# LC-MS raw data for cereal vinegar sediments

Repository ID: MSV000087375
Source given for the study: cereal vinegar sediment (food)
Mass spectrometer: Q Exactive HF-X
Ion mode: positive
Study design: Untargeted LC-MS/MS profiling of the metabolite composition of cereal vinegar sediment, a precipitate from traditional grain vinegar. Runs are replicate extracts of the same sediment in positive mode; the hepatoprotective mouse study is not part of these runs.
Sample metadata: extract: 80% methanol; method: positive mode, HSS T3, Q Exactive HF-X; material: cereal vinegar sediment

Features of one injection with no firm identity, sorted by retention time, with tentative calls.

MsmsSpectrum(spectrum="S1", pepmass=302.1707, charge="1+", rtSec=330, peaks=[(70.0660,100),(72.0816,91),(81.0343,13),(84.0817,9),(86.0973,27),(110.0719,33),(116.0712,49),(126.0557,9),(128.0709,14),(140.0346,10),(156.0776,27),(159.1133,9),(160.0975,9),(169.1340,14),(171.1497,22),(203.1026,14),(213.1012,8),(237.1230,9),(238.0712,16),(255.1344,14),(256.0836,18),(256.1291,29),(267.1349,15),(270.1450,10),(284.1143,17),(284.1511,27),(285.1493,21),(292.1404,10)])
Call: Losses from the precursor: CH4O to 270.1450, H2O + NH3 to 267.1349, C2H6O to 256.1291. Small ions: 169.1340 C9H17N2O+, 160.0975 C7H14NO3+, 159.1133 C7H15N2O2+, 156.0776 C6H10N3O2+, 140.0346 C6H6NO3+, 128.0709 C6H10NO2+, 126.0557 C6H8NO2+, 116.0712 C5H10NO2+, 110.0719 C5H8N3+, 86.0973 C5H12N+, 84.0817 C5H10N+, 81.0343 C5H5O+, 72.0816 C4H10N+, 70.0660 C4H8N+. Often a marker: 110.0719 (histidine immonium), 86.0973 (leucine or isoleucine immonium), 70.0660 (proline immonium); isomers are possible. Ranked ion formulas (unconfirmed): C13H24N3O5+, score 0.36.

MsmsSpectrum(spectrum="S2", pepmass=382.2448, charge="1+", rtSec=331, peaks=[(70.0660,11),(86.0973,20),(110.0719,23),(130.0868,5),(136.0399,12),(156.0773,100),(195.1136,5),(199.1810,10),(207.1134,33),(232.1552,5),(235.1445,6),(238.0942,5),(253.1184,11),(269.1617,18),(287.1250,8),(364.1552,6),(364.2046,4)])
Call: [M+H]+ of C18H31N5O4; a weak lead is CCC(C)C(NC(=O)C(Cc1cnc[nH]1)NC(=O)C(N)CC(C)C)C(=O)O or something close to it. Confidence 0.50.
Peak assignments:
  269.1617: C12H21N4O3+
  253.1184: C10H15N5O3+•
  238.0942: C9H12N5O3+
  235.1445: C13H19N2O2+
  232.1552: C11H22NO4+
  207.1134: C11H15N2O2+
  199.1810: C11H23N2O+
  195.1136: C10H15N2O2+
  156.0773: C6H10N3O2+
  136.0399: C7H6NO2+
  130.0868: C6H12NO2+
  110.0719: C5H8N3+
  86.0973: C5H12N+
  70.0660: C4H8N+

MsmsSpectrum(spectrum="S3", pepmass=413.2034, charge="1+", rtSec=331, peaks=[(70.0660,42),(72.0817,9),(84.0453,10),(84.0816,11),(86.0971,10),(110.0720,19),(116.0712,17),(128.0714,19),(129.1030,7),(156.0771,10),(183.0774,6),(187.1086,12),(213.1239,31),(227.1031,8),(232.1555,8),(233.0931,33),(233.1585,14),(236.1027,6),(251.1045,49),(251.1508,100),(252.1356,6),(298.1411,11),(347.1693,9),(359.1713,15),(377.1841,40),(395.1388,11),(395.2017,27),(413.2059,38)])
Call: Losses from the precursor: 2 H2O to 377.1841, C6H10O5 to 251.1508. Small ions: 156.0771 C6H10N3O2+, 129.1030 C6H13N2O+, 128.0714 C6H10NO2+, 116.0712 C5H10NO2+, 110.0720 C5H8N3+, 86.0971 C5H12N+, 84.0816 C5H10N+, 84.0453 C4H6NO+, 72.0817 C4H10N+, 70.0660 C4H8N+. Often a marker: 110.0720 (histidine immonium), 70.0660 (proline immonium); isomers are possible.

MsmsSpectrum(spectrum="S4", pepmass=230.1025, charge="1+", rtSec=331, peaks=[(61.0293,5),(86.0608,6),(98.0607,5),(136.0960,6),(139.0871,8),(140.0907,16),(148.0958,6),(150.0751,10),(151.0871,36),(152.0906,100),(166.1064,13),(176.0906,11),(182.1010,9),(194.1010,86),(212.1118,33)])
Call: Composition C10H16NO5+; not identified further. A better scan would help confirm this.

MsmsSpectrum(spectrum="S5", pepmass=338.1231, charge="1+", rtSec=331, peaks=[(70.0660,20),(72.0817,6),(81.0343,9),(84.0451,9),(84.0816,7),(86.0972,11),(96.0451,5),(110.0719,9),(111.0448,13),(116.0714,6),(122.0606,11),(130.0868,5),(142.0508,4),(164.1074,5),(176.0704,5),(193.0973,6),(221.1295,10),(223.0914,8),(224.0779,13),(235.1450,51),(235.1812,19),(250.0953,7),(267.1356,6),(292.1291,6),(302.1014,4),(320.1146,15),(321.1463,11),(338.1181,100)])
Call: Losses from the precursor: H2O to 320.1146. Small ions: 142.0508 C6H8NO3+, 130.0868 C6H12NO2+, 122.0606 C7H8NO+, 116.0714 C5H10NO2+, 111.0448 C6H7O2+, 110.0719 C5H8N3+, 96.0451 C5H6NO+, 86.0972 C5H12N+, 84.0816 C5H10N+, 84.0451 C4H6NO+, 81.0343 C5H5O+, 72.0817 C4H10N+, 70.0660 C4H8N+. Often a marker: 110.0719 (histidine immonium), 86.0972 (leucine or isoleucine immonium), 84.0451 (glutamate or glutamine fragment); isomers are possible.

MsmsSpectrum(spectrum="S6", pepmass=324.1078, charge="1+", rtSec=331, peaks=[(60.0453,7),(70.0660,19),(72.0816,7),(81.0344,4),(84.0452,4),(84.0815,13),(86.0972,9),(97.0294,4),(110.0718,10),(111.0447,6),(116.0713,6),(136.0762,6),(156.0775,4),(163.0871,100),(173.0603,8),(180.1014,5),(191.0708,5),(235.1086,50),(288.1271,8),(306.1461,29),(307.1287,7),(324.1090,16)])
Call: Ion formula probably C15H18NO7+. This ion alone may not settle the call. Much of the strong signal is not assigned to this ion.

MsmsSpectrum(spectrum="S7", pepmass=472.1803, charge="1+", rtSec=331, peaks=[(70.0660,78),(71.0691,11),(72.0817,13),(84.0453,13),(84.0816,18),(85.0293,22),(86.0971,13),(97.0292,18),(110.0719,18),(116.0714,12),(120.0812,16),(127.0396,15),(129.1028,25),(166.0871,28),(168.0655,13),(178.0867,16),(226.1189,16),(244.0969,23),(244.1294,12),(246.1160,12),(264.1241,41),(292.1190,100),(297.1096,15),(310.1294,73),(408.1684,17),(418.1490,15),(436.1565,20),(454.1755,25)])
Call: Ion formula probably C21H30NO11+. Confidence 0.72.
Peak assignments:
  418.1490: C18H26O11+•
  408.1684: C20H26NO8+
  310.1294: C15H20NO6+
  292.1190: C15H18NO5+
  264.1241: C14H18NO4+
  178.0867: C10H12NO2+
  168.0655: C8H10NO3+
  166.0871: C9H12NO2+
  127.0396: C6H7O3+
  120.0812: C8H10N+
  116.0714: C5H10NO2+
  97.0292: C5H5O2+
  86.0971: C5H12N+
  85.0293: C4H5O2+
  84.0816: C5H10N+
  84.0453: C4H6NO+
  72.0817: C4H10N+
  70.0660: C4H8N+

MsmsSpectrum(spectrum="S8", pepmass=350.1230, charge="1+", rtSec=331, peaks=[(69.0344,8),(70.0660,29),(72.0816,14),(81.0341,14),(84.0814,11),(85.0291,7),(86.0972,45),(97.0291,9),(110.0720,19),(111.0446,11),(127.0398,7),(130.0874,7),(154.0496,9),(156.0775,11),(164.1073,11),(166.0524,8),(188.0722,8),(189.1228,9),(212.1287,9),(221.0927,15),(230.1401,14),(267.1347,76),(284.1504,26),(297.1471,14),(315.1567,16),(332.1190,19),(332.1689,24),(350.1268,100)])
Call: Ion formula probably C17H20NO7+.

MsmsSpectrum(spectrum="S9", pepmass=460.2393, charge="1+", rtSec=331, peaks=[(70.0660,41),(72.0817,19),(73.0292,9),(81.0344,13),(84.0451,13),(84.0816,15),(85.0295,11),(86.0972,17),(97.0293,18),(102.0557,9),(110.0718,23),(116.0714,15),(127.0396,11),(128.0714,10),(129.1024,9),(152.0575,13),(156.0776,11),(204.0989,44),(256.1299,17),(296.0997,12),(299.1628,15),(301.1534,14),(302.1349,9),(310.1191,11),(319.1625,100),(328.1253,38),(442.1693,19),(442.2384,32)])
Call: Small ions: 156.0776 C6H10N3O2+, 128.0714 C6H10NO2+, 127.0396 C6H7O3+, 116.0714 C5H10NO2+, 110.0718 C5H8N3+, 102.0557 C4H8NO2+, 97.0293 C5H5O2+, 86.0972 C5H12N+, 84.0816 C5H10N+, 84.0451 C4H6NO+, 81.0344 C5H5O+, 73.0292 C3H5O2+, 72.0817 C4H10N+, 70.0660 C4H8N+. Often a marker: 110.0718 (histidine immonium), 86.0972 (leucine or isoleucine immonium), 70.0660 (proline immonium); isomers are possible.

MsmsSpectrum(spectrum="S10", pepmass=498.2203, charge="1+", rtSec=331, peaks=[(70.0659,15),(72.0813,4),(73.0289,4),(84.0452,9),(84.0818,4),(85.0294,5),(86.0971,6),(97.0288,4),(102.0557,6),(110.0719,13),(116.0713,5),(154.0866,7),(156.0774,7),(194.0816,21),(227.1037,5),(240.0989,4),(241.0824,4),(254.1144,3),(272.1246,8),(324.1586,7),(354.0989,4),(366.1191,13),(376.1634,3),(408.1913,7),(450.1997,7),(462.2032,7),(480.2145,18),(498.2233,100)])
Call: Ion formula probably C21H32N5O9+. Confidence 0.56.
Peak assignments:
  498.2233: C21H32N5O9+ precursor
  450.1997: C20H28N5O7+
  408.1913: C20H28N2O7+•
  366.1191: C17H20NO8+
  354.0989: C19H16NO6+
  272.1246: C11H18N3O5+
  254.1144: C11H16N3O4+
  241.0824: C10H13N2O5+
  240.0989: C10H14N3O4+
  227.1037: C10H15N2O4+
  194.0816: C10H12NO3+
  156.0774: C6H10N3O2+
  154.0866: C8H12NO2+
  116.0713: C5H10NO2+
  110.0719: C5H8N3+
  102.0557: C4H8NO2+
  97.0288: C5H5O2+
  86.0971: C5H12N+
  85.0294: C4H5O2+
  84.0818: C5H10N+
  84.0452: C4H6NO+
  73.0289: C3H5O2+
  72.0813: C4H10N+
  70.0659: C4H8N+

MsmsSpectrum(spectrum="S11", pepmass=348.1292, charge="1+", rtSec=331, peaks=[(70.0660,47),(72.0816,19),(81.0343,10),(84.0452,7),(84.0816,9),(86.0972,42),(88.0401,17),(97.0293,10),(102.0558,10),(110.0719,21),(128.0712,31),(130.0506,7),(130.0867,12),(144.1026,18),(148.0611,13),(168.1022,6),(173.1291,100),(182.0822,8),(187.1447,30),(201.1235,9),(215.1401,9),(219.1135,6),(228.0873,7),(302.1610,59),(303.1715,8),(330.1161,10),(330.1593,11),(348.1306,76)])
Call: Composition C14H22NO9+; not identified further. This ion alone may not settle the call.

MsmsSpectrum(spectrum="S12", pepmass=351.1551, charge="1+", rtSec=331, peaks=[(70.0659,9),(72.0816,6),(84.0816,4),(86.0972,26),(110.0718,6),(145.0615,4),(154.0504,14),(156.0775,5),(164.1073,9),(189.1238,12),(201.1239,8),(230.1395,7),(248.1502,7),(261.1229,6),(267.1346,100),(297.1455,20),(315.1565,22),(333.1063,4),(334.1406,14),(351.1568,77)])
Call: Ranked ion formulas (unconfirmed): C17H23N2O6+, score 0.56. The first would be C17H22N2O6 as [M+H]+. If C17H23N2O6+: fragment formulas: 297.1455 C14H21N2O5+, 267.1346 C13H19N2O4+, 230.1395 C11H20NO4+, 201.1239 C9H17N2O3+, 189.1238 C8H17N2O3+, 164.1073 C10H14NO+, 154.0504 C7H8NO3+, 145.0615 C5H9N2O3+, 86.0972 C5H12N+, 84.0816 C5H10N+, 72.0816 C4H10N+, 70.0659 C4H8N+.

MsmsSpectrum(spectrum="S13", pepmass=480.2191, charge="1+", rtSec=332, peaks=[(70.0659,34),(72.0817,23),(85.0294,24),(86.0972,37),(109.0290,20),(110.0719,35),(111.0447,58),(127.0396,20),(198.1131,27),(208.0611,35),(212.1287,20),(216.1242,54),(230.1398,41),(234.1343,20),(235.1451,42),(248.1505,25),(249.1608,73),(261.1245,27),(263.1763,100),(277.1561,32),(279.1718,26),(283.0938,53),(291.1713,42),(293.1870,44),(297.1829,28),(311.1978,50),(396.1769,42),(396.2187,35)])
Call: Small ions: 127.0396 C6H7O3+, 111.0447 C6H7O2+, 110.0719 C5H8N3+, 109.0290 C6H5O2+, 86.0972 C5H12N+, 85.0294 C4H5O2+, 72.0817 C4H10N+, 70.0659 C4H8N+. Often a marker: 110.0719 (histidine immonium), 86.0972 (leucine or isoleucine immonium), 70.0659 (proline immonium); isomers are possible.

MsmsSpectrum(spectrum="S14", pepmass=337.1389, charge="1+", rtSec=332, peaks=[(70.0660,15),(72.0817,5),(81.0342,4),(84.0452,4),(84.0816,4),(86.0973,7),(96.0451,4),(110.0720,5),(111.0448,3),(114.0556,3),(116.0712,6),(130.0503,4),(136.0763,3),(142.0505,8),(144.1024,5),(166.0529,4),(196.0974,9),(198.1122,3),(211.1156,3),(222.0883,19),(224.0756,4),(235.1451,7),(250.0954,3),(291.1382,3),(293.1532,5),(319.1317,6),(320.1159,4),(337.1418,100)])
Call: Ion formula probably C16H21N2O6+. A better scan would help confirm this. Confidence 0.69.
Peak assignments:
  337.1418: C16H21N2O6+ precursor
  250.0954: C12H14N2O4+•
  235.1451: C13H19N2O2+
  196.0974: C10H14NO3+
  166.0529: C11H6N2+•
  144.1024: C7H14NO2+
  142.0505: C6H8NO3+
  136.0763: C8H10NO+
  130.0503: C5H8NO3+
  116.0712: C5H10NO2+
  114.0556: C5H8NO2+
  111.0448: C6H7O2+
  96.0451: C5H6NO+
  86.0973: C5H12N+
  84.0816: C5H10N+
  84.0452: C4H6NO+
  81.0342: C5H5O+
  72.0817: C4H10N+
  70.0660: C4H8N+

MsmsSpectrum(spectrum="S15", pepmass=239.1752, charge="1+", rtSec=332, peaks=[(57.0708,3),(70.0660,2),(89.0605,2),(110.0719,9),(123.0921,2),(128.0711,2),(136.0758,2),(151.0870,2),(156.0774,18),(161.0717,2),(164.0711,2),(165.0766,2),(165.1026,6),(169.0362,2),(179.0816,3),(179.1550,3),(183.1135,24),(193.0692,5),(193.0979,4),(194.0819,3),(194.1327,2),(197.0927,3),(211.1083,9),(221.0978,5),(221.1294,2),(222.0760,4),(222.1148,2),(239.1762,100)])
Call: Ion formula probably C13H23N2O2+. This ion alone may not settle the call.

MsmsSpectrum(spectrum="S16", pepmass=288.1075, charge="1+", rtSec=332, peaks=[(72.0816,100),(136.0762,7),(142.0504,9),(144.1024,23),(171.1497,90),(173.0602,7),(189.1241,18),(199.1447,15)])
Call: Ion formula probably C12H18NO7+. Much of the strong signal is not assigned to this ion.

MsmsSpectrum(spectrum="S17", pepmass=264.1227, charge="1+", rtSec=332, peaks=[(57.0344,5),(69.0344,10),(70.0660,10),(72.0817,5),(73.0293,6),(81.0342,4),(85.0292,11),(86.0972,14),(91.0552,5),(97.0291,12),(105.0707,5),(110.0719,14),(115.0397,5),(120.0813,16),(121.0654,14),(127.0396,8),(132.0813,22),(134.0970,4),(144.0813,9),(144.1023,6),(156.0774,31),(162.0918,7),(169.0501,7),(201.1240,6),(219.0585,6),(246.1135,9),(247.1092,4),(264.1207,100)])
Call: Losses from the precursor: H2O to 246.1135, C5H8O4 to 132.0813. Small ions: 156.0774 C6H10N3O2+, 144.1023 C7H14NO2+, 144.0813 C10H10N+, 134.0970 C9H12N+, 132.0813 C9H10N+, 127.0396 C6H7O3+, 121.0654 C8H9O+, 120.0813 C8H10N+, 115.0397 C5H7O3+, 110.0719 C5H8N3+, 105.0707 C8H9+, 97.0291 C5H5O2+, 91.0552 C7H7+, 86.0972 C5H12N+, 85.0292 C4H5O2+, 81.0342 C5H5O+, 73.0293 C3H5O2+, 72.0817 C4H10N+, 70.0660 C4H8N+, 69.0344 C4H5O+. Often a marker: 120.0813 (phenylalanine immonium), 110.0719 (histidine immonium), 91.0552 (benzyl or tropylium); isomers are possible.

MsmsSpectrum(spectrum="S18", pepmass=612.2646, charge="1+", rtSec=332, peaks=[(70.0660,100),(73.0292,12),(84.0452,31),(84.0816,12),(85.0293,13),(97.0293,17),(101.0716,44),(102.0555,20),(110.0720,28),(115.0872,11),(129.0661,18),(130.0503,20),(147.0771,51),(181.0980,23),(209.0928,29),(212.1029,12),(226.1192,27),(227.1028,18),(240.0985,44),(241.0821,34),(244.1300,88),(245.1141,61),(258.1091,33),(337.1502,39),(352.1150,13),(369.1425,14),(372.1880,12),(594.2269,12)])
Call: Ion formula probably C25H38N7O11+. Confidence 0.53.
Peak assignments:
  372.1880: C14H30NO10+
  369.1425: C15H21N4O7+
  352.1150: C15H18N3O7+
  337.1502: C14H25O9+
  258.1091: C10H16N3O5+
  245.1141: C10H17N2O5+
  244.1300: C10H18N3O4+
  240.0985: C10H14N3O4+
  226.1192: C10H16N3O3+
  212.1029: C7H12N6O2+•
  209.0928: C10H13N2O3+
  181.0980: C9H13N2O2+
  147.0771: C5H11N2O3+
  130.0503: C5H8NO3+
  129.0661: C5H9N2O2+
  115.0872: C5H11N2O+
  110.0720: C5H8N3+
  102.0555: C4H8NO2+
  101.0716: C4H9N2O+
  97.0293: C5H5O2+
  85.0293: C4H5O2+
  84.0816: C5H10N+
  84.0452: C4H6NO+
  73.0292: C3H5O2+
  70.0660: C4H8N+

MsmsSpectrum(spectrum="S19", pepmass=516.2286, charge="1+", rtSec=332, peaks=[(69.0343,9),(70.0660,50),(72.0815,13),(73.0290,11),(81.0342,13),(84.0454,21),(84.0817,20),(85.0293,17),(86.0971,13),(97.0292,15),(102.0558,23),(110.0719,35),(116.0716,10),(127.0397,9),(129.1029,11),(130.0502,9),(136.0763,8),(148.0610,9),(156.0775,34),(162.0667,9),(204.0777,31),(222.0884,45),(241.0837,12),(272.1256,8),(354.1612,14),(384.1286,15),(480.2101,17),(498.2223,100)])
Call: Ion formula probably C21H34N5O10+. This spectrum alone may not be enough to confirm it. Confidence 0.53.
Peak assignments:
  498.2223: C21H32N5O9+
  480.2101: C21H30N5O8+
  384.1286: C15H20N4O8+•
  272.1256: C11H18N3O5+
  241.0837: C10H13N2O5+
  222.0884: C10H12N3O3+
  204.0777: C10H10N3O2+
  162.0667: C8H8N3O+
  156.0775: C6H10N3O2+
  148.0610: C5H10NO4+
  136.0763: C8H10NO+
  130.0502: C5H8NO3+
  129.1029: C6H13N2O+
  127.0397: C6H7O3+
  116.0716: C5H10NO2+
  110.0719: C5H8N3+
  102.0558: C4H8NO2+
  97.0292: C5H5O2+
  86.0971: C5H12N+
  85.0293: C4H5O2+
  84.0817: C5H10N+
  84.0454: C4H6NO+
  81.0342: C5H5O+
  73.0290: C3H5O2+
  72.0815: C4H10N+
  70.0660: C4H8N+
  69.0343: C4H5O+
